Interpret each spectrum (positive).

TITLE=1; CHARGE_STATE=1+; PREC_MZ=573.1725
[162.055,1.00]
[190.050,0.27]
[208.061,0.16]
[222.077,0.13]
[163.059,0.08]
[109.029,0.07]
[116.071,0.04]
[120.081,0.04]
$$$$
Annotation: By mass alone: 109.029 C6H5O2+. Tentative formulas, best first: C27H29N2O12+ (score 0.40, explains 91%). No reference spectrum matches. It comes off at 181 s.

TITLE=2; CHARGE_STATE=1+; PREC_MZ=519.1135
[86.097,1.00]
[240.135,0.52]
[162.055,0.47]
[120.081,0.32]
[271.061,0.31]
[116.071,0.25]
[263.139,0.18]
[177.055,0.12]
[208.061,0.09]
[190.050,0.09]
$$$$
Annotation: By mass alone: 120.081 C8H10N+, 116.071 C5H10NO2+, 86.097 C5H12N+. Possible markers: 120.081 (phenylalanine immonium), 86.097 (leucine or isoleucine immonium). Formula: undetermined. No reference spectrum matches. It comes off at 183 s.

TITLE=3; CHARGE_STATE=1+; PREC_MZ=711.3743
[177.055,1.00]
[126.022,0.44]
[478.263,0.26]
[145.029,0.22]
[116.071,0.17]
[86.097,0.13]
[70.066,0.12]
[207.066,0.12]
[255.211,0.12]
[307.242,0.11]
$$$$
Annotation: By mass alone: 116.071 C5H10NO2+, 86.097 C5H12N+, 70.066 C4H8N+. Formula: undetermined. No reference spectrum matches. It comes off at 184 s.

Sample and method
Organism: Mus musculus
Mass spectrometer: Q Exactive
Study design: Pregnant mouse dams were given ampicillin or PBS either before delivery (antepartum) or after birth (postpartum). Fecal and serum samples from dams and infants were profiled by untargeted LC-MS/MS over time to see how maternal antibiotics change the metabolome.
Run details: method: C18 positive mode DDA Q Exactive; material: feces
Title: Maternal Infant Mouse Antibiotics
